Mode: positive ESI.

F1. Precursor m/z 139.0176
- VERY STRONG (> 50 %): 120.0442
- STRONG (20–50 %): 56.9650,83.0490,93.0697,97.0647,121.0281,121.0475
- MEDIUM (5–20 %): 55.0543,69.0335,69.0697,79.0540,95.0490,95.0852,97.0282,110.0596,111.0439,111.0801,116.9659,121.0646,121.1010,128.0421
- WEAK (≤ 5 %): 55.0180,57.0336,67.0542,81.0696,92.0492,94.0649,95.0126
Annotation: Likely calcium adduct ion: CaC4H7N2O+. A better scan would help confirm this. Confidence 0.77. tR 4.9 min.

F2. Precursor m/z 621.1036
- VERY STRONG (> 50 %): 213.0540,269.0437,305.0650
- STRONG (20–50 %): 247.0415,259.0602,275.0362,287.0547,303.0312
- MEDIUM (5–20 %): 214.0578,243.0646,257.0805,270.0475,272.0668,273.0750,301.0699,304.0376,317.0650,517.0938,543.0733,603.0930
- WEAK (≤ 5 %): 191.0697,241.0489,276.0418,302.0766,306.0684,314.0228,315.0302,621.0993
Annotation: Candidate ion formulas, none certain: C22H25N2O19+ (100% of fragment height). tR 5.0 min.

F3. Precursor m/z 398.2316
- VERY STRONG (> 50 %): 170.0445 [C7H8NO4+],188.0550,398.2305 [C24H32NO4+ precursor]
- STRONG (20–50 %): 84.0442 [C4H6NO+],102.0548 [C4H8NO2+],152.0338 [C7H6NO3+],159.1165 [C12H15+],173.1321 [C13H17+],192.1015 [C11H14NO2+],199.1477 [C15H19+],201.1633 [C15H21+],227.1788 [C17H23+],229.1945 [C17H25+],354.2053 [C22H28NO3+],370.2369 [C23H32NO3+],380.2195
- MEDIUM (5–20 %): 81.0698 [C6H9+],95.0853 [C7H11+],105.0697 [C8H9+],107.0853 [C8H11+],119.0853 [C9H11+],131.0853 [C10H11+],133.1010 [C10H13+],138.0547 [C7H8NO2+],145.1009 [C11H13+],147.1166 [C11H15+],157.1007 [C12H13+],161.1321 [C12H17+],166.0860 [C9H12NO2+],210.1120 [C11H16NO3+],213.1632 [C16H21+],237.1634 [C18H21+],245.1507,255.1739 [C18H23O+],326.2108 [C21H28NO2+],336.1953 [C22H26NO2+]
Annotation: Likely formula C24H31NO4 ([M+H]+, ion C24H32NO4+). Class: Pyrrolines. Confidence 0.89. tR 5.1 min.
Chance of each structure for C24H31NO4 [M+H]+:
  Altercrasin E, CC=CC1C=C2C=CC3CC(C)CCC3C2(C)C(=O)C12C(=O)NC(C(C)O)C2=O 15%
  CC=CC=CC1C=CC2CC(C)C=CC2C1(C)C(O)=C1C(=O)NC(C(C)O)C1=O (in silico) 10%
  none of these 75%

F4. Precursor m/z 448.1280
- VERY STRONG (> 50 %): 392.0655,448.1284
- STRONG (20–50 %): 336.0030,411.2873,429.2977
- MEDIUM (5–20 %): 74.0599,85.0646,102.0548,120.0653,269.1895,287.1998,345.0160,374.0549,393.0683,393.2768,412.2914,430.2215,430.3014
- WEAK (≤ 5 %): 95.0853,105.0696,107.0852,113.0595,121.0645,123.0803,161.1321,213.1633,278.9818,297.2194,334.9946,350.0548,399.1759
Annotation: Mass differences fit C4H8 to 392.0655. By mass alone: 120.0653 C4H10NO3+, 102.0548 C4H8NO2+, 85.0646 C5H9O+, 74.0599 C3H8NO+. tR 5.2 min.

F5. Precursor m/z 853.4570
- VERY STRONG (> 50 %): 438.2238 [C24H33NNaO5+]
- MEDIUM (5–20 %): 394.1977 [C22H29NNaO4+],439.2270
Annotation: Best ion formula, uncertain: C48H66N2NaO10+. This ion alone may not settle the call. Confidence 0.53. tR 5.3 min.

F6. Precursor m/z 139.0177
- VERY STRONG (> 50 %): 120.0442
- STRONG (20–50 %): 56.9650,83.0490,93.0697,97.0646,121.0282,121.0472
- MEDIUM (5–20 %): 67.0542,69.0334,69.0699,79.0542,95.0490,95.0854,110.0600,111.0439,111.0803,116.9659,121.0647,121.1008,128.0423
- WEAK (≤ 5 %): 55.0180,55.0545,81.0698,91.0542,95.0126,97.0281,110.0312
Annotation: Likely calcium adduct ion: CaC4H7N2O+. A better scan would help confirm this. Confidence 0.77. tR 5.3 min.

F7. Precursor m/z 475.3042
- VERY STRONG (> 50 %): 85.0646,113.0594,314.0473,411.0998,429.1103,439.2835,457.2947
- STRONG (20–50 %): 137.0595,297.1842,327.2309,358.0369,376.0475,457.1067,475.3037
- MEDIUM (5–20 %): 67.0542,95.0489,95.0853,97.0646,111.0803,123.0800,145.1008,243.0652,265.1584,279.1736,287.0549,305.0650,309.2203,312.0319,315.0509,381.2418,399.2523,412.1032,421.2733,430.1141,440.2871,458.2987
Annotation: The ion is C28H43O6+. A better scan would help confirm this. tR 5.3 min.

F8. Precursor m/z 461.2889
- VERY STRONG (> 50 %): 420.2134,425.2674 [C27H37O4+]
- STRONG (20–50 %): 85.0646 [C5H9O+],113.0594 [C6H9O2+],337.2152,407.2567 [C27H35O3+],443.2776 [C27H39O5+],461.2884 [C27H41O6+ precursor]
- MEDIUM (5–20 %): 67.0542 [C5H7+],95.0489 [C6H7O+],123.0801 [C8H11O+],192.0263,283.1688 [C19H23O2+],311.1999 [C21H27O2+],313.2155 [C21H29O2+],357.2052 [C22H29O4+],367.2254 [C24H31O3+],385.2359 [C24H33O4+],389.2466 [C27H33O2+],408.2603,421.2169,426.2705,442.2627,444.2813
- WEAK (≤ 5 %): 81.0697,95.0854 [C7H11+],125.0960,145.1009,173.0958,265.1583,269.1878,281.1533,282.1564,301.1786,312.2037,329.2112
Annotation: Likely formula C27H40O6 ([M+H]+, ion C27H41O6+). Confidence 0.80. tR 5.3 min.

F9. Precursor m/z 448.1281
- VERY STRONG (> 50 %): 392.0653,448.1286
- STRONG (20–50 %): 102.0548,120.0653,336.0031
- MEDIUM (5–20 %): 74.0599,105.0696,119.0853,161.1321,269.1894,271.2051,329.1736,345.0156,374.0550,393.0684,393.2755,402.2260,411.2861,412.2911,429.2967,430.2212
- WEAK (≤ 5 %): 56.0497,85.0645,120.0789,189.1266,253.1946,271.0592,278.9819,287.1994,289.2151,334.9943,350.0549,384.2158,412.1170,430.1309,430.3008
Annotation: Mass differences fit C4H8 to 392.0653. By mass alone: 161.1321 C12H17+, 120.0653 C4H10NO3+, 119.0853 C9H11+, 105.0696 C8H9+, 102.0548 C4H8NO2+, 74.0599 C3H8NO+. tR 5.3 min.

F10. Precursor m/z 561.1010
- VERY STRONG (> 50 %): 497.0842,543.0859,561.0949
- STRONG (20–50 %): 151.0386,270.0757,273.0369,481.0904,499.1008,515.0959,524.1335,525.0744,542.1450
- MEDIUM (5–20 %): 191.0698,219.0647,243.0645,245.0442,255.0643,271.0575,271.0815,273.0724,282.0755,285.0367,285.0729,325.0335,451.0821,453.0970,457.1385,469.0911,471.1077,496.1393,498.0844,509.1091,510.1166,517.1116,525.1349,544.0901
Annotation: Mass differences fit CO2 to 517.1116, CH2O2 to 515.0959, CH2O2 + H2O to 497.0842. tR 5.4 min.

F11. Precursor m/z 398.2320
- VERY STRONG (> 50 %): 170.0444 [C7H8NO4+],188.0550
- STRONG (20–50 %): 84.0442 [C4H6NO+],102.0548 [C4H8NO2+],152.0339 [C7H6NO3+],159.1165 [C12H15+],173.1321 [C13H17+],199.1479 [C15H19+],201.1635 [C15H21+],227.1788 [C17H23+],229.1946 [C17H25+],370.2368 [C23H32NO3+],398.2326 [C24H32NO4+ precursor]
- MEDIUM (5–20 %): 56.0497 [C3H6N+],68.9971 [C3HO2+],81.0698 [C6H9+],105.0697 [C8H9+],119.0853 [C9H11+],126.0182 [C5H4NO3+],131.0852 [C10H11+],138.0548 [C7H8NO2+],145.1009 [C11H13+],161.1322 [C12H17+],166.0860 [C9H12NO2+],187.1479 [C14H19+],192.1015 [C11H14NO2+],210.1121 [C11H16NO3+],213.1635 [C16H21+],251.1789 [C19H23+],286.1430 [C17H20NO3+],304.1534 [C17H22NO4+],330.1685 [C19H24NO4+],336.1953 [C22H26NO2+],343.1771,354.2050 [C22H28NO3+],380.2212 [C24H30NO3+]
Annotation: Likely formula C24H31NO4 ([M+H]+, ion C24H32NO4+). Class: Pyrrolines. Confidence 0.91. tR 5.4 min.
Chance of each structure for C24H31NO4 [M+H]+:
  Altercrasin E, CC=CC1C=C2C=CC3CC(C)CCC3C2(C)C(=O)C12C(=O)NC(C(C)O)C2=O 15%
  CC=CC=CC1C=CC2CC(C)C=CC2C1(C)C(O)=C1C(=O)NC(C(C)O)C1=O (in silico) 10%
  none of these 75%

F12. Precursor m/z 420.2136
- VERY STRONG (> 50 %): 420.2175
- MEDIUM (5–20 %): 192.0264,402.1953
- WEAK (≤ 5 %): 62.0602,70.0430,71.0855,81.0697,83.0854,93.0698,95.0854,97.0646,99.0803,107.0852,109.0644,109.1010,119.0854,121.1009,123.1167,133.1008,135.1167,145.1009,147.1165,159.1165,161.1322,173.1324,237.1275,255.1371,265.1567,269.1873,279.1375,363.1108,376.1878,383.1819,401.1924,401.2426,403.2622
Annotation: By mass alone: 173.1324 C13H17+, 161.1322 C12H17+, 159.1165 C12H15+, 147.1165 C11H15+, 145.1009 C11H13+, 135.1167 C10H15+, 133.1008 C10H13+, 123.1167 C9H15+, 119.0854 C9H11+, 109.1010 C8H13+, 109.0644 C7H9O+, 107.0852 C8H11+, 99.0803 C6H11O+, 97.0646 C6H9O+, 95.0854 C7H11+, 93.0698 C7H9+, 83.0854 C6H11+, 81.0697 C6H9+, 71.0855 C5H11+, 62.0602 C2H8NO+. tR 5.5 min.

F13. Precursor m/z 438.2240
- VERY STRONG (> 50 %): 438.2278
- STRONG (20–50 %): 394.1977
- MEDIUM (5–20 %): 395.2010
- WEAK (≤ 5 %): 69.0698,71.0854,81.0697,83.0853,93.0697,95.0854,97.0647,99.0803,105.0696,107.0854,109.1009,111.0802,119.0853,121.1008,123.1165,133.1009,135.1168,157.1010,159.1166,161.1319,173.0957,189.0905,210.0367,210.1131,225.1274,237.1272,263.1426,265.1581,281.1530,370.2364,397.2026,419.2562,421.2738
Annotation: By mass alone: 161.1319 C12H17+, 123.1165 C9H15+, 109.1009 C8H13+, 107.0854 C8H11+, 99.0803 C6H11O+, 95.0854 C7H11+, 81.0697 C6H9+, 69.0698 C5H9+. tR 5.6 min.

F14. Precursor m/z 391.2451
- VERY STRONG (> 50 %): 391.2443 [C21H36NaO5+ precursor]
- STRONG (20–50 %): 149.0229 [C8H5O3+]
- MEDIUM (5–20 %): 182.0809,251.1246 [C12H20NaO4+],344.2202
- WEAK (≤ 5 %): 57.0700 [C4H9+],71.0854 [C5H11+],74.0599,81.0697,109.1009 [C8H13+],138.0547,140.0703,150.0262,152.0701,156.0649,163.1477 [C12H19+],164.0701,167.0335 [C8H7O4+],170.0805,183.0845,200.0913,201.1642,289.1783,300.1948,328.1889,330.2135,345.2237,351.1548,362.2289,372.2154,373.2159,374.1008
Annotation: Best ion formula, uncertain: C21H36NaO5+. A better scan would help confirm this. Confidence 0.74. tR 5.6 min.

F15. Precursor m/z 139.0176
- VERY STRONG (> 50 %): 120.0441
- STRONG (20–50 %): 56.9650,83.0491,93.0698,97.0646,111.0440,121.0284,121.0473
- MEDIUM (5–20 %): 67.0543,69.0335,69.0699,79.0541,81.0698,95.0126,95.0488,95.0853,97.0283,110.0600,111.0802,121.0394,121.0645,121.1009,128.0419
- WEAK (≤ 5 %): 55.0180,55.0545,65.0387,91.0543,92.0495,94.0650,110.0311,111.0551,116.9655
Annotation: Likely calcium adduct ion: CaC4H7N2O+. A better scan would help confirm this. Confidence 0.77. tR 5.7 min.

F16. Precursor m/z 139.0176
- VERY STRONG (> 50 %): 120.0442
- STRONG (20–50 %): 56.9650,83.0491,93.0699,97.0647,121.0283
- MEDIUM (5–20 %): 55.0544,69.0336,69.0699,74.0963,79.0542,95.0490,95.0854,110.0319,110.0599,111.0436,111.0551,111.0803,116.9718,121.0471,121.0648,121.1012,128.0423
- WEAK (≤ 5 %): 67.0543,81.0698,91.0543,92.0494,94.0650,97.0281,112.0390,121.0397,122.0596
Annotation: By mass alone: 55.0544 C4H7+. tR 5.9 min.

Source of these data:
Species: Alternaria
Mass spectrometer: Q Exactive
Material: fungal culture extract
Extract: ethyl acetate
Method: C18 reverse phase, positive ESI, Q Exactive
Time: 3 weeks
Study: Chemical and Genetic Fungal Diversity
Repository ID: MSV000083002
